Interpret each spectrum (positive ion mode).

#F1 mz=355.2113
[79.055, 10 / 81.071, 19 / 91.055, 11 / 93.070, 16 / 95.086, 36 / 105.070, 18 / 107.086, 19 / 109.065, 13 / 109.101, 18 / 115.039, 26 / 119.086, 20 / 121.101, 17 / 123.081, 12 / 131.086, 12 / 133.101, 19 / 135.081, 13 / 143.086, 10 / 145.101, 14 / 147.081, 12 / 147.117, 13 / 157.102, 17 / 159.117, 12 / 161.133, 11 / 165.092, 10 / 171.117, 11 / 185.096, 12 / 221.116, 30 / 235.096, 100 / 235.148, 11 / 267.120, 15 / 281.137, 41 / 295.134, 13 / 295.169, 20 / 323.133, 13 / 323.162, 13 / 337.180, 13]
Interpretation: By mass alone: 171.117 C13H15+, 161.133 C12H17+, 159.117 C12H15+, 157.102 C12H13+, 147.117 C11H15+, 145.101 C11H13+, 143.086 C11H11+, 135.081 C9H11O+, 133.101 C10H13+, 131.086 C10H11+, 123.081 C8H11O+, 121.101 C9H13+, 119.086 C9H11+, 115.039 C5H7O3+, 109.101 C8H13+, 109.065 C7H9O+, 107.086 C8H11+, 105.070 C8H9+, 95.086 C7H11+, 93.070 C7H9+, 91.055 C7H7+, 81.071 C6H9+. RT = 10.3 min

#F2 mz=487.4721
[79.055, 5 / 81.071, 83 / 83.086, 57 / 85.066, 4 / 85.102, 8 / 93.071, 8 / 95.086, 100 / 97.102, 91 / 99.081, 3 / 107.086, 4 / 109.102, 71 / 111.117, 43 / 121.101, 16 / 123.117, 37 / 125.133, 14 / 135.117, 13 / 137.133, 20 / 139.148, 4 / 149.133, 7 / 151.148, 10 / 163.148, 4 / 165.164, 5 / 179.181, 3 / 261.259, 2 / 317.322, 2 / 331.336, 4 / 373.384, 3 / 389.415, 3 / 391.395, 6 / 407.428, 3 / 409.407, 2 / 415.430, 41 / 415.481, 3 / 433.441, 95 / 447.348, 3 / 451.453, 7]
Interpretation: [M+H]+ of C30H62O4; a weak lead is triacontane-1,3,27,29-tetrol, CC(O)CC(O)CCCCCCCCCCCCCCCCCCCCCCCC(O)CCO or something close to it. RT = 11.7 min.
Structure candidates for C30H62O4 [M+H]+, most likely first: triacontane-1,3,27,29-tetrol, CC(O)CC(O)CCCCCCCCCCCCCCCCCCCCCCCC(O)CCO (0.14); something else (0.86)
Fragment ions: 79.055 C6H7+; 81.071 C6H9+; 83.086 C6H11+; 85.066 C5H9O+; 85.102 C6H13+; 93.071 C7H9+; 95.086 C7H11+; 97.102 C7H13+; 107.086 C8H11+; 109.102 C8H13+; 111.117 C8H15+; 121.101 C9H13+; 123.117 C9H15+; 125.133 C9H17+; 135.117 C10H15+; 137.133 C10H17+; 149.133 C11H17+; 151.148 C11H19+; 165.164 C12H21+; 391.395 C27H51O+ loss of C3H12O3; 415.430 C30H55+ loss of H8O4; 433.441 C30H57O+ loss of 3 H2O; 451.453 C30H59O2+ loss of 2 H2O

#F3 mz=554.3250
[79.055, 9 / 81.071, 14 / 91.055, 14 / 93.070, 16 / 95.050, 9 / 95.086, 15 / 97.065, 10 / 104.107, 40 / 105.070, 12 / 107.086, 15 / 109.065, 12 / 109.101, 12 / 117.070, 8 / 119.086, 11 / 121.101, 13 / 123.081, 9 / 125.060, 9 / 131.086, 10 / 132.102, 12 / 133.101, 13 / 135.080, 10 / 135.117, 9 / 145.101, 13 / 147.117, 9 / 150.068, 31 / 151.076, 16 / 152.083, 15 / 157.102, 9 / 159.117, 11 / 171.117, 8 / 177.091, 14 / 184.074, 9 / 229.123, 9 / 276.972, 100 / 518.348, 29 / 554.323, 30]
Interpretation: By mass alone: 157.102 C12H13+, 147.117 C11H15+, 135.117 C10H15+, 135.080 C9H11O+, 133.101 C10H13+, 132.102 C6H14NO2+, 131.086 C10H11+, 125.060 C7H9O2+, 123.081 C8H11O+, 121.101 C9H13+, 119.086 C9H11+, 117.070 C9H9+, 109.101 C8H13+, 109.065 C7H9O+, 107.086 C8H11+, 105.070 C8H9+, 104.107 C5H14NO+, 97.065 C6H9O+, 95.086 C7H11+, 95.050 C6H7O+, 93.070 C7H9+, 91.055 C7H7+, 81.071 C6H9+, 79.055 C6H7+. Often a marker: 104.107 (choline); isomers are possible. RT = 10.2 min

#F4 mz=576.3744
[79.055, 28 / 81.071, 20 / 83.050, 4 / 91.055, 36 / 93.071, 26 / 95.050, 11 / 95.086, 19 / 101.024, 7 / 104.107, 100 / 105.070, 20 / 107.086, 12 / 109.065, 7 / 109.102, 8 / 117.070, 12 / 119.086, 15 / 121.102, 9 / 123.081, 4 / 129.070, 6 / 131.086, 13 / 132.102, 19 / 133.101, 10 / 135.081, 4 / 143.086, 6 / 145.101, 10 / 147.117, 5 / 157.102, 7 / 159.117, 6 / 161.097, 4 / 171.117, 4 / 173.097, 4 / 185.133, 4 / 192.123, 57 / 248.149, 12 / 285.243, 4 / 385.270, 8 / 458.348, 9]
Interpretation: Ion formula probably C29H54NO10+. The call may need more than this one scan. RT = 10.2 min.
Fragment ions: 79.055 C6H7+; 81.071 C6H9+; 83.050 C5H7O+; 91.055 C7H7+; 93.071 C7H9+; 95.050 C6H7O+; 95.086 C7H11+; 101.024 C4H5O3+; 105.070 C8H9+; 107.086 C8H11+; 109.065 C7H9O+; 109.102 C8H13+; 117.070 C9H9+; 119.086 C9H11+; 121.102 C9H13+; 123.081 C8H11O+; 129.070 C10H9+; 131.086 C10H11+; 133.101 C10H13+; 143.086 C11H11+; 145.101 C11H13+; 147.117 C11H15+; 157.102 C12H13+; 159.117 C12H15+; 161.097 C11H13O+; 171.117 C13H15+; 173.097 C12H13O+; 192.123 C8H18NO4+; 248.149 C11H22NO5+; 285.243 C17H33O3+; 458.348 C25H48NO6+ loss of C4H6O4

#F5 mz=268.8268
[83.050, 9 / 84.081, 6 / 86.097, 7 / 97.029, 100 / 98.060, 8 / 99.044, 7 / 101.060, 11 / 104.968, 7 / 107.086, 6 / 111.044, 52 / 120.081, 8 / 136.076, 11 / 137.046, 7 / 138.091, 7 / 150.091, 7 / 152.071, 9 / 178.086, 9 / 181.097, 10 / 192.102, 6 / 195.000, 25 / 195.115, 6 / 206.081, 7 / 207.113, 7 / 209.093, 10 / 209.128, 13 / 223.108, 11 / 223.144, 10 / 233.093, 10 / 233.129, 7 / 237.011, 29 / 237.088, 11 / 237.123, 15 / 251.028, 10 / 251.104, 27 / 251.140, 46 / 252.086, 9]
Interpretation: Unassigned. RT = 0.6 min

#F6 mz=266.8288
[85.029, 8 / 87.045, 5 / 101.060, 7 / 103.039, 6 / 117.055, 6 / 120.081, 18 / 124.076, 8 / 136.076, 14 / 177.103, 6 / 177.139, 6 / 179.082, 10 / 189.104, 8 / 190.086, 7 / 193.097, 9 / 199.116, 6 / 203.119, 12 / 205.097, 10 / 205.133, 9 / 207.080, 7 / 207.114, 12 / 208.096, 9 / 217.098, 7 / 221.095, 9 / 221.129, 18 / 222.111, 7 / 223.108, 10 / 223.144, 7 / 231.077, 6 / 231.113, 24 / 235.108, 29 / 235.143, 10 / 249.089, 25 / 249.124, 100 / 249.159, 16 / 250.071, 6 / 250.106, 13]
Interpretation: Not annotated. RT = 0.6 min

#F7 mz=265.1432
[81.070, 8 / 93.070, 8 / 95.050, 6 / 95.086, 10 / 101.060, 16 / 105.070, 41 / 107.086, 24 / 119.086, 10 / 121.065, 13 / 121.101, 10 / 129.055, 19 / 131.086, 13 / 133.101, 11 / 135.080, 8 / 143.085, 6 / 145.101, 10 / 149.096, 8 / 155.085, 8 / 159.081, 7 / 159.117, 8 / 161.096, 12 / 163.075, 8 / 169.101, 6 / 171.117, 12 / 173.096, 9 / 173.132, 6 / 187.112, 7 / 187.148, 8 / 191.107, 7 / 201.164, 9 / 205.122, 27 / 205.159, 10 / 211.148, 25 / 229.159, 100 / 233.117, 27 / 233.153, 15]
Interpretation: Mass differences fit CH4O to 233.117, C2H4O2 to 205.122, C5H8O4 to 133.101, C6H10O4 to 119.086. By mass alone: 171.117 C13H15+, 161.096 C11H13O+, 159.117 C12H15+, 145.101 C11H13+, 135.080 C9H11O+, 133.101 C10H13+, 131.086 C10H11+, 129.055 C6H9O3+, 121.101 C9H13+, 121.065 C8H9O+, 119.086 C9H11+, 107.086 C8H11+, 105.070 C8H9+, 101.060 C5H9O2+, 95.086 C7H11+, 95.050 C6H7O+, 93.070 C7H9+, 81.070 C6H9+. RT = 10.1 min

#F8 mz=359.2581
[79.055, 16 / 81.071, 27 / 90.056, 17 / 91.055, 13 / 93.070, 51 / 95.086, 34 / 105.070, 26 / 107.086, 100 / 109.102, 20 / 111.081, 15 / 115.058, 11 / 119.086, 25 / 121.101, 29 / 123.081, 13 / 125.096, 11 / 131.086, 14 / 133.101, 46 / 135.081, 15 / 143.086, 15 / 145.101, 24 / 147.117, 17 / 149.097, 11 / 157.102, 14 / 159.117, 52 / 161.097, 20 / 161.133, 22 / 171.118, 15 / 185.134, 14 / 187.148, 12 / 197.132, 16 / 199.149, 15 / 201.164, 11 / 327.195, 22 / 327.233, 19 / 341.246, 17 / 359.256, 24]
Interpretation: Likely formula C23H34O3 ([M+H]+, ion C23H35O3+). RT = 10.9 min.
Fragment ions: 79.055 C6H7+; 81.071 C6H9+; 91.055 C7H7+; 93.070 C7H9+; 95.086 C7H11+; 105.070 C8H9+; 107.086 C8H11+; 109.102 C8H13+; 111.081 C7H11O+; 119.086 C9H11+; 121.101 C9H13+; 123.081 C8H11O+; 125.096 C8H13O+; 131.086 C10H11+; 133.101 C10H13+; 135.081 C9H11O+; 143.086 C11H11+; 145.101 C11H13+; 147.117 C11H15+; 149.097 C10H13O+; 157.102 C12H13+; 159.117 C12H15+; 161.097 C11H13O+ loss of C12H22O2; 161.133 C12H17+ loss of C11H18O3; 171.118 C13H15+ loss of C10H20O3; 185.134 C14H17+ loss of C9H18O3; 187.148 C14H19+ loss of C9H16O3; 197.132 C15H17+ loss of C8H18O3; 199.149 C15H19+ loss of C8H16O3; 201.164 C15H21+ loss of C8H14O3; 327.233 C22H31O2+ loss of CH4O; 359.256 C23H35O3+ (precursor)

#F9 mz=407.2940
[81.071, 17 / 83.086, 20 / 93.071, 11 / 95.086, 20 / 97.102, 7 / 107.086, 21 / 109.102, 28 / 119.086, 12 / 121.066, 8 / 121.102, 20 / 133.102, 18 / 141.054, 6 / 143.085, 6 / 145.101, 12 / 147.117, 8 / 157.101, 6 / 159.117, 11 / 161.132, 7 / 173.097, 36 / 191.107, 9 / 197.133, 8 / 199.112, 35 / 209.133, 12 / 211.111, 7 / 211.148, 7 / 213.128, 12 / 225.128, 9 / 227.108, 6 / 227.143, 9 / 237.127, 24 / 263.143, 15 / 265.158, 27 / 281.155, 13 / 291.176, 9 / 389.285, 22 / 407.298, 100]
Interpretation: Mass differences fit H2O to 389.285. By mass alone: 159.117 C12H15+, 157.101 C12H13+, 147.117 C11H15+, 145.101 C11H13+, 133.102 C10H13+, 121.102 C9H13+, 121.066 C8H9O+, 119.086 C9H11+, 109.102 C8H13+, 107.086 C8H11+, 97.102 C7H13+, 95.086 C7H11+, 93.071 C7H9+, 83.086 C6H11+, 81.071 C6H9+. RT = 11.1 min

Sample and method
Source given for the study: environmental samples
MS platform: Q Exactive
Preparation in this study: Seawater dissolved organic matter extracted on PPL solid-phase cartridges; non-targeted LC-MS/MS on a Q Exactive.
Extract: PPL solid-phase extraction
Material: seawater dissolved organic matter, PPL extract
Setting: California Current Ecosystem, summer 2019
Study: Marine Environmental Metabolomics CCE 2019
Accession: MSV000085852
